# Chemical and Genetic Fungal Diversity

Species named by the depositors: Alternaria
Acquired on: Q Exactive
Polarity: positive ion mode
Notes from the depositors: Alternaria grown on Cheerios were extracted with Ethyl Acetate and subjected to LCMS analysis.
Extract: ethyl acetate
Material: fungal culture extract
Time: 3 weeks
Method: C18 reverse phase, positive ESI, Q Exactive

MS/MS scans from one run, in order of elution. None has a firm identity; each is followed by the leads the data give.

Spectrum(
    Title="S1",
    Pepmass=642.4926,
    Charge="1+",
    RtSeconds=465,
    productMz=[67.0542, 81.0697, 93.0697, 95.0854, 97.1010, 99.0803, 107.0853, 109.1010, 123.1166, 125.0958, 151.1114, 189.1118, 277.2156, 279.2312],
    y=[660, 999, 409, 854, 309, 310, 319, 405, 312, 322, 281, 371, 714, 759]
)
Tentative composition C36H68NO8+. Another ion of the same compound would help confirm this.
Assigned peaks: 67.0542: C5H7+; 81.0697: C6H9+; 93.0697: C7H9+; 95.0854: C7H11+; 97.1010: C7H13+; 99.0803: C6H11O+; 107.0853: C8H11+; 109.1010: C8H13+; 123.1166: C9H15+; 125.0958: C8H13O+; 151.1114: C10H15O+; 189.1118: C9H17O4+; 277.2156: C18H29O2+; 279.2312: C18H31O2+

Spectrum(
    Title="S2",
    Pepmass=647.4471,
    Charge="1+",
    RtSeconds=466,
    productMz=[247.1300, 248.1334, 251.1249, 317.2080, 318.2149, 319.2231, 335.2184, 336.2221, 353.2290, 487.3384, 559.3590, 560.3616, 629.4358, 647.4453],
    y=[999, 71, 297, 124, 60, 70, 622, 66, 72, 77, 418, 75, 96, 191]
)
Tentative composition C36H64NaO8+.
Assigned peaks: 247.1300: C13H20NaO3+; 251.1249: C12H20NaO4+; 317.2080: C18H30NaO3+; 319.2231: C18H32NaO3+; 335.2184: C18H32NaO4+; 353.2290: C18H34NaO5+; 487.3384: C28H48NaO5+; 559.3590: C31H52NaO7+ (C5H12O lost); 629.4358: C36H62NaO7+ (H2O lost); 647.4453: C36H64NaO8+ (precursor)

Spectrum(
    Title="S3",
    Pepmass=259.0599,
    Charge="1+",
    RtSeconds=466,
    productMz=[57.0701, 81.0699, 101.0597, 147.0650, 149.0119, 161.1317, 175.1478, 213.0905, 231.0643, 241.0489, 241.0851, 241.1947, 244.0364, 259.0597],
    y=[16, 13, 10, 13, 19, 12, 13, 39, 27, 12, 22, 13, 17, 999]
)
Composition C14H11O5+; not identified further. This scan alone may not settle the call.

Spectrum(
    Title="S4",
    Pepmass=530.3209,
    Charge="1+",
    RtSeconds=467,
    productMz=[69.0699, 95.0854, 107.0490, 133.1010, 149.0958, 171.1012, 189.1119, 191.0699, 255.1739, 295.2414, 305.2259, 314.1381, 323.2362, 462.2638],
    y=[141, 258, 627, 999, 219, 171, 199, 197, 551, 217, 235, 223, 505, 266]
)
Tentative formulas, best first: C29H44N3O6+ 0.89. If right, neutral C29H43N3O6, [M+H]+. Under C29H44N3O6+: assigned ions: 323.2362 C23H31O+, 314.1381 C18H20NO4+, 305.2259 C23H29+, 295.2414 C22H31+, 255.1739 C18H23O+, 191.0699 C11H11O3+, 189.1119 C9H17O4+, 171.1012 C9H15O3+, 149.0958 C10H13O+, 133.1010 C10H13+, 107.0490 C7H7O+, 95.0854 C7H11+, 69.0699 C5H9+.

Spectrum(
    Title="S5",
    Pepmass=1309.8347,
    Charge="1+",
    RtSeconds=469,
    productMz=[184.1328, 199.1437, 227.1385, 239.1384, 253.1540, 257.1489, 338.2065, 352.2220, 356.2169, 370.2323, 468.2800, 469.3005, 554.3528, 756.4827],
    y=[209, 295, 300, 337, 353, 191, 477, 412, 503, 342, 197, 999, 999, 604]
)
Not annotated.

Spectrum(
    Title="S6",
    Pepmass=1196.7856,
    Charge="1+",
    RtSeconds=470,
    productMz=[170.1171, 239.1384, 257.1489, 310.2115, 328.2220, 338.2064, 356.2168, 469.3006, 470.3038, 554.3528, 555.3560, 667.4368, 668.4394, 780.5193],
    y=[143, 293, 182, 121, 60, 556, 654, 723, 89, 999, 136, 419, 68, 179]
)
Small ions: 170.1171 C9H16NO2+.

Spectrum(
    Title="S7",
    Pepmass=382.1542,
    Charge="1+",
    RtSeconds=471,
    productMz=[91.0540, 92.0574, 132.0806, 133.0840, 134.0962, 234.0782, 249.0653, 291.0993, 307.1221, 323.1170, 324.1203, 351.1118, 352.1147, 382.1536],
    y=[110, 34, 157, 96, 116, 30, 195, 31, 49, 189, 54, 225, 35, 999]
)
[M+H]+ of C24H19N3O2, probably Benzomalvin-A, CN1C(=O)c2ccccc2-n2c(nc3ccccc3c2=O)C1Cc1ccccc1. Likely class: Pyrimidodiazepines.
Structure candidates for C24H19N3O2 [M+H]+, most likely first: Benzomalvin-A, CN1C(=O)c2ccccc2-n2c(nc3ccccc3c2=O)C1Cc1ccccc1 86%; not listed 14%
Assigned peaks: 91.0540: C7H7+ benzyl/tropylium; 132.0806: C9H10N+; 134.0962: C9H12N+; 234.0782: C15H10N2O+•; 249.0653: C15H9N2O2+; 291.0993: C17H13N3O2+•; 307.1221: C22H15N2+ (C2H5NO2 lost); 323.1170: C22H15N2O+ (C2H5NO lost); 351.1118: C23H15N2O2+ (CH5N lost); 382.1536: C24H20N3O2+ (precursor)

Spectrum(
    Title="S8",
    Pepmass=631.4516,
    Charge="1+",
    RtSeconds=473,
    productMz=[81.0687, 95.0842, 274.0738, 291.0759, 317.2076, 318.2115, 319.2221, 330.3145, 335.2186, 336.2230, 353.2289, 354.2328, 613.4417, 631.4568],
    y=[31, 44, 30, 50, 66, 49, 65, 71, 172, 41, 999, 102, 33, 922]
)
Tentative composition C36H64NaO7+. This scan alone may not settle the call.
Assigned peaks: 317.2076: C18H30NaO3+; 335.2186: C18H32NaO4+; 353.2289: C18H34NaO5+; 631.4568: C36H64NaO7+ (precursor)

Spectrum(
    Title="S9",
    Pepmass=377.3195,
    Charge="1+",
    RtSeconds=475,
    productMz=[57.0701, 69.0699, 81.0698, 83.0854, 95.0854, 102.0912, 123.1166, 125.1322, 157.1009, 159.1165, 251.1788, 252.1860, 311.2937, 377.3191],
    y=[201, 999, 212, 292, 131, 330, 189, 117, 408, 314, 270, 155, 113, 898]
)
Likely formula C28H44O2 ([M+H-2H2O]+, ion C28H41+).
Structure candidates for C28H44O2 [M+H-2H2O]+, most likely first: 5,6-Epoxyergosterol, CC(C)C(C)C=CC(C)C1CCC2C3=CC4OC45CC(O)CCC5(C)C3CCC21C 20%; CC(C)C(C)C=CC(C)C1CCC2C3=CCC4(O)CC(O)CCC4(C)C3=CCC21C (in silico) 4%; CC(C)C(C)C=CC(C)C1CCC2C3=CC(O)C4=CC(O)CCC4(C)C3CCC21C (in silico) 4%; not listed 72%
Assigned peaks: 57.0701: C4H9+; 69.0699: C5H9+; 81.0698: C6H9+; 83.0854: C6H11+; 95.0854: C7H11+; 123.1166: C9H15+; 125.1322: C9H17+; 157.1009: C12H13+; 159.1165: C12H15+; 251.1788: C19H23+; 252.1860: C19H24+•; 377.3191: C28H41+ (precursor)

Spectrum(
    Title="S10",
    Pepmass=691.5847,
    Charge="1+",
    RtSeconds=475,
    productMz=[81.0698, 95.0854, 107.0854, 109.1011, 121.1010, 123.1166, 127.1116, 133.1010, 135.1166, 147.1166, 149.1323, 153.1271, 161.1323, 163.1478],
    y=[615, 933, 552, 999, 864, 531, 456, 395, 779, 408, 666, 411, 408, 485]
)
Tentative formulas, best first: C43H79O6+ 0.81. If right, neutral C43H78O6, [M+H]+. Under C43H79O6+: fragments: 163.1478 C12H19+, 161.1323 C12H17+, 153.1271 C10H17O+, 149.1323 C11H17+, 147.1166 C11H15+, 135.1166 C10H15+, 133.1010 C10H13+, 127.1116 C8H15O+, 123.1166 C9H15+, 121.1010 C9H13+, 109.1011 C8H13+, 107.0854 C8H11+, 95.0854 C7H11+, 81.0698 C6H9+. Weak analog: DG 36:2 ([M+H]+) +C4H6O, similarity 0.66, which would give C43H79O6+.

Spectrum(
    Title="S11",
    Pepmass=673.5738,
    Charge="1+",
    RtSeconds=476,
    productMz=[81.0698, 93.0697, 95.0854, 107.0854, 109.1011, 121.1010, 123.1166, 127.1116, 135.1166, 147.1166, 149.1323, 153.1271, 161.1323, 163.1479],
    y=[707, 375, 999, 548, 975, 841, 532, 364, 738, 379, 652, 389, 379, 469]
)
Tentative formulas, best first: C43H77O5+ 0.64. If right, neutral C43H76O5, [M+H]+. Under C43H77O5+: assigned ions: 163.1479 C12H19+, 161.1323 C12H17+, 153.1271 C10H17O+, 149.1323 C11H17+, 147.1166 C11H15+, 135.1166 C10H15+, 127.1116 C8H15O+, 123.1166 C9H15+, 121.1010 C9H13+, 109.1011 C8H13+, 107.0854 C8H11+, 95.0854 C7H11+, 93.0697 C7H9+, 81.0698 C6H9+.

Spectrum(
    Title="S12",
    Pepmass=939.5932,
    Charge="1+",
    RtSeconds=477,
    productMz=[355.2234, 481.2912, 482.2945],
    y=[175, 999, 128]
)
Likely formula C28H42O5 ([2M+Na]+, ion C56H84NaO10+). Likely class: Prenol lipids. Another ion of the same compound would help confirm this.
Assigned peaks: 355.2234: C21H32NaO3+; 481.2912: C28H42NaO5+

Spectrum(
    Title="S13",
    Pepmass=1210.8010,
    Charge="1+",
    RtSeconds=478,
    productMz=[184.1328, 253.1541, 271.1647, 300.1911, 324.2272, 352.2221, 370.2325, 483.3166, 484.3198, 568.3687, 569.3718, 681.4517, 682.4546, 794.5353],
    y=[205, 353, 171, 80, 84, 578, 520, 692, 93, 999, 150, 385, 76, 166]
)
Not annotated.

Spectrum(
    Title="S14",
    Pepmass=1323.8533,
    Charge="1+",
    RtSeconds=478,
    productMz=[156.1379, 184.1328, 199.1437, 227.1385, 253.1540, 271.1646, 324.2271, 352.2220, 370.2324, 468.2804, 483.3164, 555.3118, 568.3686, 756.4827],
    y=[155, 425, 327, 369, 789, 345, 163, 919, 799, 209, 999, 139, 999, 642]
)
Small ions: 156.1379 C9H18NO+.

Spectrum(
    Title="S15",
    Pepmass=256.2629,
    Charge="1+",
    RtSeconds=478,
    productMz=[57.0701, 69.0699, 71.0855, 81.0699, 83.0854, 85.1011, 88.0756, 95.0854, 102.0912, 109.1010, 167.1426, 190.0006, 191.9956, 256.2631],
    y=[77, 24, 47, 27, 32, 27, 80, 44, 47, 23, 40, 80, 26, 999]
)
Tentatively Palmitamide, CCCCCCCCCCCCCCCC(N)=O or a related isomer (C16H33NO, [M+H]+).
Structure candidates for C16H33NO [M+H]+, most likely first: Palmitamide, CCCCCCCCCCCCCCCC(N)=O 57%; not listed 43%
Assigned peaks: 57.0701: C4H9+; 69.0699: C5H9+; 71.0855: C5H11+; 81.0699: C6H9+; 83.0854: C6H11+; 85.1011: C6H13+; 88.0756: C4H10NO+; 95.0854: C7H11+; 102.0912: C5H12NO+; 109.1010: C8H13+; 256.2631: C16H34NO+ (precursor)
